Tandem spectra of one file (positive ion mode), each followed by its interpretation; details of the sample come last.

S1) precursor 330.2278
116.1064:999[C6H14NO+] 175.0403:265 123.1134:237 137.9965:167 219.1091:161 134.0597:158[C8H8NO+] 186.1007:155 142.1230:148[C8H16NO+] 257.2769:142 117.0990:134 271.1162:131 229.1653:122 124.1575:105 157.0991:98 195.0310:98 216.8957:93 262.9073:72 232.0873:68 125.1218:53
Result: Ion formula probably C17H32NO5+. A better scan would help confirm this. It comes off at 2.8 min.

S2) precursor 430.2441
216.1246:999[C10H18NO4+] 159.0679:327 123.1173:211[C9H15+] 217.1213:210[C14H17O2+] 160.0675:102 115.0364:94 99.0460:92 242.1350:75 103.0987:60 176.0946:59 167.1656:49 167.1074:49[C10H15O2+] 275.1515:44 338.0685:42 172.1274:41 148.0009:40 218.1298:40 105.0748:40 242.9721:37 222.9052:35 239.0564:35 102.0910:35 179.0006:35 243.0388:32 383.1663:30 263.8438:28 387.0736:28 340.8541:26
Result: Likely COC(=O)CCC(=O)OCCN1C(C)(C)CC(OC(=O)CCC(=O)OC)CC1(C)C (C21H35NO8, [M+H]+). It comes off at 3.3 min.
Chance of each structure for C21H35NO8 [M+H]+: 0.75 COC(=O)CCC(=O)OCCN1C(C)(C)CC(OC(=O)CCC(=O)OC)CC1(C)C | 0.25 something else

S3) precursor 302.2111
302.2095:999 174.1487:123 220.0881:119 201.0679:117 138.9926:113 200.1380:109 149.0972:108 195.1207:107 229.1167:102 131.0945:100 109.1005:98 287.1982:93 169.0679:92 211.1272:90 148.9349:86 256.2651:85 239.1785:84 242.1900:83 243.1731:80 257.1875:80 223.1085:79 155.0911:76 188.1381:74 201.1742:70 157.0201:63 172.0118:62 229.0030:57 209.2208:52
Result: Ion formula probably C19H28NO2+. It comes off at 3.7 min.

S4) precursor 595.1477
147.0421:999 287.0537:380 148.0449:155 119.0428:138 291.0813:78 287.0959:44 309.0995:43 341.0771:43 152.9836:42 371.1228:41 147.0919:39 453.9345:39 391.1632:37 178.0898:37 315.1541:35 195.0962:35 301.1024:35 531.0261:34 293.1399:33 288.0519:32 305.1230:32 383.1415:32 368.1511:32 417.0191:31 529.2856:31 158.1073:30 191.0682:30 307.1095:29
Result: Composition C30H27O13+; not identified further. Much of the strong signal is not assigned to this ion. It comes off at 3.9 min.

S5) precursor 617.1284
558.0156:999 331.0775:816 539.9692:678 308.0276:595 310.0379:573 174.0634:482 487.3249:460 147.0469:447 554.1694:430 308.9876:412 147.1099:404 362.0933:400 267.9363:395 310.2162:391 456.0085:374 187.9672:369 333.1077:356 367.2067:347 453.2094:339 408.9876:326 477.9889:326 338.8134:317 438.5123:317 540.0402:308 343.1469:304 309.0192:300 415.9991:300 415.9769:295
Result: Ion formula probably C30H26NaO13+. A better scan would help confirm this. It comes off at 3.9 min.

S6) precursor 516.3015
208.0635:999[C7H14NO4S+] 337.2343:520[C20H33O4+] 462.2600:293 463.2845:184 126.0198:131[C5H4NO3+] 241.1923:125 338.2776:111 319.2518:106 254.1959:99 213.1581:93 276.1312:93 209.0704:88 209.0505:83 225.1561:83 209.1280:82 354.1707:77 227.1332:75 227.1679:70 213.1236:66 501.2236:65 201.1546:63 255.1886:61 161.1264:61 234.0725:61 200.1468:60[C11H22NS+] 228.1510:58 133.0969:57 255.2191:55
Result: Tentatively CC(CCC(=O)NCCS(=O)(=O)O)C1C(O)CC2C3C(O)CC4CC(O)CCC4(C)C3CCC21C or a related isomer (C26H45NO7S, [M+H]+). Class: Steroids and steroid derivatives. A better scan would help confirm this. It comes off at 4.2 min.

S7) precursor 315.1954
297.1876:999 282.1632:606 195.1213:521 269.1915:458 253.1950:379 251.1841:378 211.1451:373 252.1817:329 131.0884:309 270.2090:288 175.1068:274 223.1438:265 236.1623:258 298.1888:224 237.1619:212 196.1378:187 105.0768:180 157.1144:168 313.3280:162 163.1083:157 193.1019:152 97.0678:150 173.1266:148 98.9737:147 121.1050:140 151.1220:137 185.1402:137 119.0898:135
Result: Composition C20H27O3+; not identified further. Much of the strong signal is not assigned to this ion. It comes off at 4.6 min.

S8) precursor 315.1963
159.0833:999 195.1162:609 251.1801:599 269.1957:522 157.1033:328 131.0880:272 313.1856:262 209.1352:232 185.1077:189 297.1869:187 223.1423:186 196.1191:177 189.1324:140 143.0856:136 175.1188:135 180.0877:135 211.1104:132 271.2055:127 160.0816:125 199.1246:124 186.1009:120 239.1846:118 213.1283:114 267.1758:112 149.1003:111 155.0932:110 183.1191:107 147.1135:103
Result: Composition C20H27O3+; not identified further. Much of the strong signal is not assigned to this ion. It comes off at 4.6 min.

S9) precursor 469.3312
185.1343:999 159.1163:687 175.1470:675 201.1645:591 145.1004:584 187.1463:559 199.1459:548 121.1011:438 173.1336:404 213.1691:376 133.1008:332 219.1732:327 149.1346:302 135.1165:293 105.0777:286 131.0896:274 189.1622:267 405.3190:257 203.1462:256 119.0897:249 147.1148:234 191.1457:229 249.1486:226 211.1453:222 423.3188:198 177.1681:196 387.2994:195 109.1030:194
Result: Composition C30H45O4+; not identified further. Much of the strong signal is not assigned to this ion. It comes off at 4.6 min.

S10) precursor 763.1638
477.1148:999 479.1089:190[C29H19O7+] 481.0375:125[C21H14NaO12+] 107.0531:114 279.0242:114[C14H8NaO5+] 109.0734:111 380.8818:108 173.0470:89 313.0745:88 592.6073:86 276.0805:85 321.1037:85[C9H21O12+] 170.0294:83 295.0940:82 575.5172:81 148.0471:79 545.0145:79[C21H14NaO16+] 257.0424:78 477.2509:78 302.8506:76 314.0624:76 160.0820:75 405.1503:75 279.2357:73 391.1842:73 453.1998:73 367.1642:70[C24H24NaO2+] 577.2280:68
Result: Ion formula probably C32H36NaO20+. A better scan would help confirm this. It comes off at 4.6 min.

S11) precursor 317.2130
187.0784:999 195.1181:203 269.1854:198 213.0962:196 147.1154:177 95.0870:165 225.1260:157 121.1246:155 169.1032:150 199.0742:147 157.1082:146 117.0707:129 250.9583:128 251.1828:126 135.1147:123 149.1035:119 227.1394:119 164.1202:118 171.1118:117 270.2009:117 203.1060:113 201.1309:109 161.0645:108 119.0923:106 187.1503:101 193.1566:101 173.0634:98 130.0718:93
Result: Ion formula probably C20H29O3+. The call may need more than this one scan. Much of the strong signal is not assigned to this ion. It comes off at 4.7 min.

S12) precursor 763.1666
763.1669:999[C32H36NaO20+ precursor] 477.1263:377[C19H25O14+] 147.0424:260[C7H8NaO2+] 478.1161:230 285.0574:132[C10H14NaO8+] 313.0834:125 209.1166:104[C12H17O3+] 309.0374:90 479.1209:89 187.0335:85 219.1470:85 480.9454:83 239.0641:81 459.1118:81 617.1422:81[C27H30NaO15+] 442.2025:75 485.2441:75 507.2355:75 245.1381:71[C12H21O5+] 393.0647:70 272.1722:68 289.1087:67[C16H17O5+] 644.0359:67 623.8030:67 149.0261:65 400.2526:64 633.0547:64 148.0503:63
Result: Ion formula probably C32H36NaO20+. It comes off at 4.7 min.

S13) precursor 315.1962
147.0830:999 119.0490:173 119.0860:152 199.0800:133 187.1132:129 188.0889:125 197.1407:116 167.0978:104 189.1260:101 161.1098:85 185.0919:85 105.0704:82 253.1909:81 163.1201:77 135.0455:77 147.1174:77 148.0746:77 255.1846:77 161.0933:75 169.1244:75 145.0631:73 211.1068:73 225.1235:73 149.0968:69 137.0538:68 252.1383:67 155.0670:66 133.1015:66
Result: Ion formula probably C20H27O3+. Much of the strong signal is not assigned to this ion. It comes off at 4.8 min.

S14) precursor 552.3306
184.0726:999[C5H15NO4P+] 185.0805:209[C9H13O4+] 417.1136:138 464.2343:134 398.9425:125 122.9918:122[C2H3O6+] 347.2181:120 104.1042:117 258.0815:117 138.0845:115 508.7674:112 117.9945:104 326.1604:98 443.0167:98 253.1457:97 504.1732:97 306.1852:93[C14H29NO4P+] 124.9886:92 267.0683:92 520.3290:88 376.1914:87 373.1989:85[C15H34O8P+] 149.0441:82[C5H9O5+] 199.0689:82 214.9898:82 362.1519:82 275.1946:80 319.0108:80
Result: Composition C26H51NO9P+; not identified further. A better scan would help confirm this. It comes off at 5.0 min.

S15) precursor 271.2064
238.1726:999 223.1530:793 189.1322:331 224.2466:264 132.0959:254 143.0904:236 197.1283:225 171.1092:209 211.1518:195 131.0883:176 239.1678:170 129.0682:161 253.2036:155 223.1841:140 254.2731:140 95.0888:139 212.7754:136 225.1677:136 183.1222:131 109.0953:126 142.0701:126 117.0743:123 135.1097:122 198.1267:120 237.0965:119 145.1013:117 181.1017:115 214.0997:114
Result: Ion formula probably C19H27O+. A better scan would help confirm this. Much of the strong signal is not assigned to this ion. It comes off at 5.2 min.

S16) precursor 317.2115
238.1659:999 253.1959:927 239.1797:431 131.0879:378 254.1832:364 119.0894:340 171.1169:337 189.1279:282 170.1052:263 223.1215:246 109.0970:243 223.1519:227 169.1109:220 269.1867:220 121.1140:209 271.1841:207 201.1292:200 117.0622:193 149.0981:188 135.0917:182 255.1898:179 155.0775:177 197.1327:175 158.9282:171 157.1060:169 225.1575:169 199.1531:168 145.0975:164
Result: Composition C20H29O3+; not identified further. Much of the strong signal is not assigned to this ion. It comes off at 5.2 min.

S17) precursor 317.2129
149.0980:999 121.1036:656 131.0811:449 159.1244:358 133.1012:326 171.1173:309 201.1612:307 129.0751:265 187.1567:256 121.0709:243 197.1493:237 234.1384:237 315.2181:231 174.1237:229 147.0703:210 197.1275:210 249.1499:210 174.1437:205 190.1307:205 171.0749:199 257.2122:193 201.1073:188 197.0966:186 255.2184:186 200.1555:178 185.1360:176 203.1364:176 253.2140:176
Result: Ion formula probably C20H29O3+. A better scan would help confirm this. Much of the strong signal is not assigned to this ion. It comes off at 5.2 min.

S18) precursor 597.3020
337.2709:999[C21H37O3+] 109.1036:244 338.2586:216 133.1014:159[C10H13+] 147.1178:110[C11H15+] 245.2289:110 217.8960:103 125.1058:88 345.0276:88 151.1430:86 261.0161:86 258.1942:84 341.2077:84[C15H34O6P+] 207.1466:83 189.1607:81 217.1375:81 370.1863:81 263.2331:79 218.1990:77 161.1368:76 416.1522:74 479.9317:71 538.2678:70 275.2173:67 356.1093:67 449.2244:67 475.0707:65 579.8616:65
Result: A weak lead: LPI 18:2, C27H49O12P, [M+H]+. It comes off at 5.5 min.

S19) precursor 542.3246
146.9842:999[C4H4O4P+] 337.2917:429 483.2401:428 337.2197:199 484.2257:94 338.2749:71 260.0941:71 190.0734:70 123.1267:68 140.0858:65 149.1206:64 175.0755:63[C11H11O2+] 137.1264:61 510.3029:60 330.1744:59 322.9767:58 457.2230:58 97.0584:57 153.1118:57 209.1264:56 233.2177:56 465.2273:56 197.0659:55 189.1622:54[C14H21+] 184.0769:53[C12H10NO+] 275.2331:53 267.2787:52 413.1207:52
Result: A weak lead: LPC 20:5, C28H48NO7P, [M+H]+. It comes off at 5.8 min.

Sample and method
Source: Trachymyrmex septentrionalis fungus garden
Instrument: maXis
Study design: Fungus garden extracts from Trachymyrmex septentrionalis ant colonies were profiled by LC-MS/MS to test an ion identity networking workflow. The design is observational across colonies, with methanol blanks and a standard mix.
Latitude and longitude as deposited: 34.68 N, 78.60 W
Extract: dichloromethane-methanol 2:1
Method: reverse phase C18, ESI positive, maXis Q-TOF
Material: fungus garden
Study: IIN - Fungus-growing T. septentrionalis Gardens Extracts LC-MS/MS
Keywords: Trachymyrmex septentrionalis, Fungus-growing ants
